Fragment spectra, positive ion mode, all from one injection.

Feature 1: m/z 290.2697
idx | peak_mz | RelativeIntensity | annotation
1 | 242.248 | 100 | C15H32NO+
2 | 290.267 | 36 | C16H36NO3+ precursor
3 | 88.076 | 16 | C4H10NO+
4 | 171.016 | 16 | 
5 | 118.088 | 14 | C5H12NO2+
6 | 97.064 | 12 | C6H9O+
7 | 153.002 | 11 | 
8 | 137.007 | 11 | 
9 | 99.043 | 11 | C5H7O2+
10 | 123.081 | 10 | C8H11O+
11 | 210.221 | 10 | C14H28N+
12 | 147.085 | 9 | 
13 | 95.086 | 9 | C7H11+
14 | 97.030 | 8 | 
15 | 133.102 | 7 | C10H13+
16 | 95.016 | 7 | 
17 | 109.102 | 7 | C8H13+
18 | 121.096 | 6 | 
Identity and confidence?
Likely formula C16H35NO3 ([M+H]+, ion C16H36NO3+). Class: Organonitrogen compounds. This scan alone may not settle the call. (p = 0.76). tR 322 s.
Ranked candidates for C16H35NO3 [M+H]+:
- 0.42 N,N-bis(2-hydroxyethyl)dodecan-1-amine oxide, CCCCCCCCCCCC[N+]([O-])(CCO)CCO
- 0.58 not listed

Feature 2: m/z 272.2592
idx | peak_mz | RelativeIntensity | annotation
1 | 254.249 | 100 | C16H32NO+
2 | 255.252 | 29 | 
3 | 272.257 | 20 | C16H34NO2+ precursor
4 | 100.077 | 20 | C5H10NO+
5 | 111.044 | 12 | 
6 | 77.004 | 11 | 
7 | 118.088 | 11 | C5H12NO2+
8 | 67.056 | 10 | 
9 | 93.070 | 10 | C7H9+
10 | 95.015 | 9 | 
11 | 109.103 | 9 | 
12 | 211.169 | 8 | 
13 | 86.062 | 8 | 
14 | 96.091 | 8 | 
15 | 105.072 | 7 | 
16 | 149.094 | 7 | 
17 | 88.074 | 7 | 
18 | 79.054 | 6 | C6H7+
What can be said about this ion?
Likely formula C16H33NO2 ([M+H]+, ion C16H34NO2+). This scan alone may not settle the call. (p = 0.87). tR 324 s.

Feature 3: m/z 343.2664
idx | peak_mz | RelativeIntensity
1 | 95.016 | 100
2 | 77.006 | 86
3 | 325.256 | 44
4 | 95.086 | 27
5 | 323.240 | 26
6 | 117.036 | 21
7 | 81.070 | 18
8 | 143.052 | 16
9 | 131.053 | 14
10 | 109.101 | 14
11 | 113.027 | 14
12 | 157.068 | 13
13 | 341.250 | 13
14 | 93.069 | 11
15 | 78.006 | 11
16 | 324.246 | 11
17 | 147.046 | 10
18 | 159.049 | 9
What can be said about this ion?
Ranked ion formulas (unconfirmed): C20H39O2S+ 0.16. Losses from the precursor: H2O to 325.256. Low-mass fragments fit 109.101 C8H13+, 95.086 C7H11+, 81.070 C6H9+. tR 353 s.

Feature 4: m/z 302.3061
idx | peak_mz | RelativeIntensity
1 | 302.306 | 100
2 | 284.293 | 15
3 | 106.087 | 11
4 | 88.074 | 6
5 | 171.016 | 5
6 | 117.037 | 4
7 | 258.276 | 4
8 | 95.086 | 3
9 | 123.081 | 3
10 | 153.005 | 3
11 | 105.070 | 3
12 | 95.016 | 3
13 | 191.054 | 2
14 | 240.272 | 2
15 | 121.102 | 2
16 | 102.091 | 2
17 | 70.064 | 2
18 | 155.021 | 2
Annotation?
Ion formula C18H40NO2+; adduct and structure open. tR 355 s.

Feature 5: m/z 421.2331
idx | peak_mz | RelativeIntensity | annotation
1 | 421.231 | 100 | C18H39NaO7P+ precursor
2 | 321.144 | 79 | C12H27NaO6P+
3 | 146.983 | 74 | C2H5NaO4P+
4 | 221.055 | 40 | C6H15NaO5P+
5 | 322.146 | 16 | 
6 | 171.011 | 13 | 
7 | 203.043 | 12 | 
8 | 175.026 | 10 | 
9 | 419.282 | 9 | 
10 | 111.079 | 8 | C5H12NaO+
11 | 105.072 | 8 | 
12 | 95.087 | 8 | 
13 | 181.084 | 7 | 
14 | 209.080 | 7 | 
15 | 172.994 | 7 | 
16 | 91.054 | 6 | C7H7+
17 | 99.079 | 6 | 
18 | 193.038 | 6 | 
Which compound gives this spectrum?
Tentatively Tri(butoxyethyl)phosphate, CCCCOCCOP(=O)(OCCOCCCC)OCCOCCCC (C18H39O7P, [M+Na]+). Class: Organic phosphoric acids and derivatives. (p = 0.62). tR 402 s.
Ranked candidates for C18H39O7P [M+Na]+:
- 0.67 Tri(butoxyethyl)phosphate, CCCCOCCOP(=O)(OCCOCCCC)OCCOCCCC
- 0.33 not listed

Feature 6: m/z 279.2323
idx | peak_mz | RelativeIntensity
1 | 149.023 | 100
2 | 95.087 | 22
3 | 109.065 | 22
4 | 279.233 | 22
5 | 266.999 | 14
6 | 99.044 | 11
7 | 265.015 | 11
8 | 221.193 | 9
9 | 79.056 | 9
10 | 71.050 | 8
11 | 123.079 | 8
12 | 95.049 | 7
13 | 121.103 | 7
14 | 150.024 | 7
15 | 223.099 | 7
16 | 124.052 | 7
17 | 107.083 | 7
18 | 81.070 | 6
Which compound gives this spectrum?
Best ion formula, uncertain: C18H31O2+. Some main peaks are unassigned, so the spectrum may be mixed. tR 410 s.

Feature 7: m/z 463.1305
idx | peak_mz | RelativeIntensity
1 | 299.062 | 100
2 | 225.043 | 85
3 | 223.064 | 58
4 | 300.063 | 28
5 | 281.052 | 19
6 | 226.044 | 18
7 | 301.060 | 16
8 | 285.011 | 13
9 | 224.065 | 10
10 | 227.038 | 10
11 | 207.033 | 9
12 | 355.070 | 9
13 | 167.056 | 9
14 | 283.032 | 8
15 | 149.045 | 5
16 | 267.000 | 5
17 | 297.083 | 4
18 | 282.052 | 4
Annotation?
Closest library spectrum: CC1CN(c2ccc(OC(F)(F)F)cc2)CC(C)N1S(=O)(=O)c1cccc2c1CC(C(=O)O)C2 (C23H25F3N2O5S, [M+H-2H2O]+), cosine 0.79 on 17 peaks; too weak to name it. tR 459 s.

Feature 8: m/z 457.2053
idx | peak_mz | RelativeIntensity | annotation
1 | 123.042 | 100 | 
2 | 137.058 | 50 | 
3 | 209.079 | 42 | 
4 | 197.080 | 38 | 
5 | 237.110 | 35 | 
6 | 181.084 | 32 | 
7 | 255.122 | 27 | 
8 | 183.062 | 26 | 
9 | 267.119 | 26 | 
10 | 269.137 | 23 | 
11 | 171.015 | 21 | C3H7O8+
12 | 179.069 | 20 | 
13 | 193.085 | 20 | 
14 | 253.105 | 18 | C11H18NaO5+
15 | 139.075 | 17 | C8H11O2+
16 | 195.098 | 16 | 
17 | 113.062 | 15 | 
18 | 121.062 | 15 | 
Which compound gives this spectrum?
Best ion formula, uncertain: C20H34NaO10+. The call may need more than this one scan. (p = 0.51). tR 486 s.

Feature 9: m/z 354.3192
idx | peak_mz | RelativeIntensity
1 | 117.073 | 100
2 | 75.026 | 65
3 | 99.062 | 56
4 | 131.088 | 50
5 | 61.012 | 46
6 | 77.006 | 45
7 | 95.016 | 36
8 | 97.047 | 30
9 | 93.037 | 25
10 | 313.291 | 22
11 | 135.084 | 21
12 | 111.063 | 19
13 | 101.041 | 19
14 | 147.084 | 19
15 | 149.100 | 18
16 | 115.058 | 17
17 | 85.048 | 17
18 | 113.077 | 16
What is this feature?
Unassigned. tR 489 s.

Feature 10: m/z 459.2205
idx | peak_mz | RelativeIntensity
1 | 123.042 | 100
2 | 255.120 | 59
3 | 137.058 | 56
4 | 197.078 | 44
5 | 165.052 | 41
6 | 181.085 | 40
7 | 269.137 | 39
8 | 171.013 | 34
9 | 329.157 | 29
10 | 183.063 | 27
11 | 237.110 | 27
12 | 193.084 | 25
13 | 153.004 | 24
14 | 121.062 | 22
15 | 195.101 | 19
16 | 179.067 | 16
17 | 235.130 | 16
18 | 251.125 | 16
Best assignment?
Ranked ion formulas (unconfirmed): C20H36NaO10+ 0.15. tR 503 s.

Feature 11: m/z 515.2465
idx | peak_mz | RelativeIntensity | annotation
1 | 123.042 | 100 | 
2 | 237.110 | 62 | 
3 | 181.084 | 57 | 
4 | 195.100 | 42 | 
5 | 255.121 | 37 | 
6 | 137.059 | 36 | 
7 | 197.080 | 32 | 
8 | 179.067 | 29 | 
9 | 183.064 | 23 | 
10 | 267.123 | 23 | 
11 | 325.163 | 21 | 
12 | 165.051 | 20 | 
13 | 209.080 | 20 | 
14 | 193.083 | 20 | 
15 | 513.258 | 19 | 
16 | 235.130 | 19 | 
17 | 121.062 | 19 | 
18 | 223.095 | 18 | C8H11N6O2+
Annotation?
Best ion formula, uncertain: C21H35N6O9+. The call may need more than this one scan. (p = 0.54). tR 507 s.

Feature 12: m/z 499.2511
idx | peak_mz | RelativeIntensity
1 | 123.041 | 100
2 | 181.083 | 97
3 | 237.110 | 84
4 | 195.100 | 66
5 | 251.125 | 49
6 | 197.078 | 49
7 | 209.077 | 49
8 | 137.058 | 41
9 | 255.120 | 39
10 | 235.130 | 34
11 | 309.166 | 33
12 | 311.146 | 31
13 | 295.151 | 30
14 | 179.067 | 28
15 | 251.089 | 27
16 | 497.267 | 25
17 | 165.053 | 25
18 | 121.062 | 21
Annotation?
Ranked ion formulas (unconfirmed): C23H40NaO10+ 0.14. tR 513 s.

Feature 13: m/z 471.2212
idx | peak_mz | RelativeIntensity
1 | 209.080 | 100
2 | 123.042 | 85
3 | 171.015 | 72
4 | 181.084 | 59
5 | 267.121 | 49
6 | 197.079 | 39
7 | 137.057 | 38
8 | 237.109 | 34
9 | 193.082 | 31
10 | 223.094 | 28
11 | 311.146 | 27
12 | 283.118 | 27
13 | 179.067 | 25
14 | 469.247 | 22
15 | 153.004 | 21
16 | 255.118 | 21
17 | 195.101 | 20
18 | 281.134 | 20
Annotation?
Ranked ion formulas (unconfirmed): C21H36NaO10+ 0.13. tR 514 s.

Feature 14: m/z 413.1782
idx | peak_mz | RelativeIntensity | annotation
1 | 209.079 | 100 | 
2 | 123.042 | 68 | 
3 | 223.094 | 46 | C10H16NaO4+
4 | 137.056 | 34 | 
5 | 411.199 | 28 | 
6 | 283.115 | 27 | C12H20NaO6+
7 | 255.120 | 26 | 
8 | 181.084 | 23 | 
9 | 251.091 | 23 | C11H16NaO5+
10 | 197.079 | 19 | 
11 | 179.068 | 19 | 
12 | 211.093 | 19 | C9H16NaO4+
13 | 237.111 | 17 | 
14 | 207.104 | 16 | 
15 | 251.127 | 15 | C12H20NaO4+
16 | 267.124 | 15 | 
17 | 225.074 | 15 | C9H14NaO5+
18 | 121.063 | 14 | 
Annotation?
Likely formula C18H30O9 ([M+Na]+, ion C18H30NaO9+). (p = 0.79). tR 522 s.

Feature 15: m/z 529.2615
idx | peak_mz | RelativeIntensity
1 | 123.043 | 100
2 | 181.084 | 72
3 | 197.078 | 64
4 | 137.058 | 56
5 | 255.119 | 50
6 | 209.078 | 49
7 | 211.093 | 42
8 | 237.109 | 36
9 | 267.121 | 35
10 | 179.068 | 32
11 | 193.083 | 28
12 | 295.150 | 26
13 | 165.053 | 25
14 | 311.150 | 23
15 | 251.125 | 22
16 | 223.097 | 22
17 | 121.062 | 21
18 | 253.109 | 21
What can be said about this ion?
Ranked ion formulas (unconfirmed): C24H42NaO11+ 0.14. tR 524 s.

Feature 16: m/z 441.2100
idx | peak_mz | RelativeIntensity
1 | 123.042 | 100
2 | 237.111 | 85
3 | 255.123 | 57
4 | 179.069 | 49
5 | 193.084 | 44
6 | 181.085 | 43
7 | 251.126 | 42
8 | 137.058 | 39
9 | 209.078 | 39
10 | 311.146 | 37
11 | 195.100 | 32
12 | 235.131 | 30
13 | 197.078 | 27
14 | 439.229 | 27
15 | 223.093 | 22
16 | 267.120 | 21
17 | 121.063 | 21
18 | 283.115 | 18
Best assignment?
Ranked ion formulas (unconfirmed): C20H34NaO9+ 0.14. tR 526 s.

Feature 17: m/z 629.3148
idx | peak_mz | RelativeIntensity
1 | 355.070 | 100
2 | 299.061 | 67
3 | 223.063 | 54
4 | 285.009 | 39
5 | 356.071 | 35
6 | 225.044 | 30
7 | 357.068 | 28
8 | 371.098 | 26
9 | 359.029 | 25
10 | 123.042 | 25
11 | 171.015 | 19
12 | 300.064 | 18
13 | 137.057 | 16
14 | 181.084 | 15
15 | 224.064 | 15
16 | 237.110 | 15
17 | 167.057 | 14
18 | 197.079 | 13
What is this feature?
Reads as siloxane background ion. (p = 0.95). tR 528 s.

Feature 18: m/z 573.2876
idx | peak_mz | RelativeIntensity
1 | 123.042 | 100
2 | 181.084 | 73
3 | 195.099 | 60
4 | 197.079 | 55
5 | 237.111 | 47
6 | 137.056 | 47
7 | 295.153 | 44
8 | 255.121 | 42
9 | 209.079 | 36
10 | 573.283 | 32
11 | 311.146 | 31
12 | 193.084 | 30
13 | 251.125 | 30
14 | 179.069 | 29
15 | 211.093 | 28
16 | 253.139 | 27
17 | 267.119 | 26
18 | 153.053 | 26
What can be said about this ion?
Ranked ion formulas (unconfirmed): C26H46NaO12+ 0.13. tR 533 s.

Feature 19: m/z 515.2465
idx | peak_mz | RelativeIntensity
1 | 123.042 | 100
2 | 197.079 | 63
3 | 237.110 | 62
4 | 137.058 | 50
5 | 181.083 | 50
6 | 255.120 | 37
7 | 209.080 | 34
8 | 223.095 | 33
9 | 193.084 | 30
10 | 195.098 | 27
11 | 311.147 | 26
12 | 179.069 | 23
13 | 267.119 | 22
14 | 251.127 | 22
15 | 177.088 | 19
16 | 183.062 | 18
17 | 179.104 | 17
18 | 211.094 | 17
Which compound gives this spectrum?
Best ion formula, uncertain: C21H35N6O9+. The call may need more than this one scan. (p = 0.54). tR 539 s.

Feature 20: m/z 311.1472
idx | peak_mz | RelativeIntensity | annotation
1 | 123.042 | 100 | 
2 | 181.084 | 99 | 
3 | 251.126 | 60 | C12H20NaO4+
4 | 123.082 | 49 | 
5 | 93.070 | 46 | C7H9+
6 | 102.090 | 45 | 
7 | 237.110 | 43 | 
8 | 311.146 | 43 | C14H24NaO6+ precursor
9 | 123.117 | 42 | C9H15+
10 | 88.078 | 37 | 
11 | 251.091 | 36 | 
12 | 183.061 | 33 | 
13 | 179.067 | 33 | 
14 | 309.131 | 32 | 
15 | 107.087 | 31 | 
16 | 253.140 | 31 | C12H22NaO4+
17 | 69.074 | 30 | 
18 | 79.055 | 28 | C6H7+
Annotation?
Best ion formula, uncertain: C14H24NaO6+. This scan alone may not settle the call. (p = 0.69). tR 543 s.

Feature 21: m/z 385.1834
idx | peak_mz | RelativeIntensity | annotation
1 | 255.119 | 100 | 
2 | 123.042 | 58 | 
3 | 121.063 | 46 | 
4 | 183.063 | 39 | 
5 | 137.058 | 37 | 
6 | 197.080 | 30 | 
7 | 181.084 | 28 | 
8 | 193.084 | 25 | 
9 | 225.074 | 21 | C9H14NaO5+
10 | 237.112 | 19 | 
11 | 295.152 | 19 | 
12 | 179.067 | 18 | 
13 | 223.095 | 14 | C10H16NaO4+
14 | 139.073 | 14 | C6H12NaO2+
15 | 164.082 | 13 | 
16 | 209.081 | 12 | 
17 | 179.106 | 12 | C11H15O2+
18 | 195.099 | 11 | 
Which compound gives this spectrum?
Best ion formula, uncertain: C17H30NaO8+. (p = 0.60). tR 555 s.

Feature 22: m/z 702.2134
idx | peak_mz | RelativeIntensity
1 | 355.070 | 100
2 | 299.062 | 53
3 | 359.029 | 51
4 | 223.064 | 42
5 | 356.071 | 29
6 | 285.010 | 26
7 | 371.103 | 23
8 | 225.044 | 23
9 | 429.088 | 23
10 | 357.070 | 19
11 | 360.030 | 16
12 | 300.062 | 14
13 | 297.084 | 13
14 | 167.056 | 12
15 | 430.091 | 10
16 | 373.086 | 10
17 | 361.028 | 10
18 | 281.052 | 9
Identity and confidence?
Reads as siloxane background ion. (p = 0.95). tR 559 s.

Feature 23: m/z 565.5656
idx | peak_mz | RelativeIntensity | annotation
1 | 310.311 | 100 | C20H40NO+
2 | 282.281 | 98 | C18H36NO+
3 | 311.314 | 26 | 
4 | 327.336 | 22 | C20H43N2O+
5 | 309.326 | 21 | C20H41N2+
6 | 281.296 | 18 | C18H37N2+
7 | 299.307 | 17 | C18H39N2O+
8 | 283.281 | 13 | 
9 | 209.079 | 10 | 
10 | 197.080 | 8 | 
11 | 267.120 | 8 | 
12 | 137.057 | 8 | 
13 | 323.145 | 8 | 
14 | 123.042 | 7 | 
15 | 565.567 | 7 | C36H73N2O2+ precursor
16 | 181.085 | 7 | 
17 | 237.109 | 6 | 
18 | 300.309 | 6 | 
Identity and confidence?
Likely formula C36H72N2O2 ([M+H]+, ion C36H73N2O2+). This scan alone may not settle the call. (p = 0.70). tR 564 s.
Ranked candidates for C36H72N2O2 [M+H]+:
- 0.16 N-[2-(hexadecanoylamino)ethyl]octadecanamide, CCCCCCCCCCCCCCCCCC(=O)NCCNC(=O)CCCCCCCCCCCCCCC
- 0.07 N-[4-(hexadecanoylamino)butyl]hexadecanamide, CCCCCCCCCCCCCCCC(=O)NCCCCNC(=O)CCCCCCCCCCCCCCC
- 0.77 not listed

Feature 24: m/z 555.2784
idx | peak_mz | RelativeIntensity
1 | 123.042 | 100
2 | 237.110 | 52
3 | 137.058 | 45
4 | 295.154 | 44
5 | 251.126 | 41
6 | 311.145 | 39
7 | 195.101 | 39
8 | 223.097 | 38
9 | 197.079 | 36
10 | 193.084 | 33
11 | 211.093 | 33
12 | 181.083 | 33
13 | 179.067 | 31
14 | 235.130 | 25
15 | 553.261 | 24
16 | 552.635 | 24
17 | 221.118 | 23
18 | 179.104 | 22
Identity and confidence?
Ranked ion formulas (unconfirmed): C26H44NaO11+ 0.13. tR 565 s.

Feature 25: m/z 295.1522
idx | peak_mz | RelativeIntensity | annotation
1 | 179.068 | 100 | 
2 | 237.110 | 71 | 
3 | 295.153 | 30 | 
4 | 123.041 | 21 | 
5 | 238.113 | 16 | 
6 | 293.134 | 15 | 
7 | 195.101 | 14 | 
8 | 235.095 | 13 | C11H16NaO4+
9 | 123.080 | 11 | C8H11O+
10 | 293.172 | 10 | 
11 | 235.131 | 9 | 
12 | 181.082 | 8 | 
13 | 179.102 | 8 | 
14 | 109.102 | 7 | C8H13+
15 | 207.101 | 7 | C12H15O3+
16 | 277.101 | 6 | 
17 | 165.054 | 6 | 
18 | 95.086 | 6 | C7H11+
Identity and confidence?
Best ion formula, uncertain: C14H24NaO5+. (p = 0.80). tR 567 s.
Ranked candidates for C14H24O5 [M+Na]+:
- 0.16 1,2-bis[(4S)-2,2-dimethyl-1,3-dioxolan-4-yl]but-3-en-2-ol, C=CC(O)(CC1COC(C)(C)O1)C1COC(C)(C)O1
- 0.84 not listed

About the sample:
Acquired on: maXis
Run type: blank
Method: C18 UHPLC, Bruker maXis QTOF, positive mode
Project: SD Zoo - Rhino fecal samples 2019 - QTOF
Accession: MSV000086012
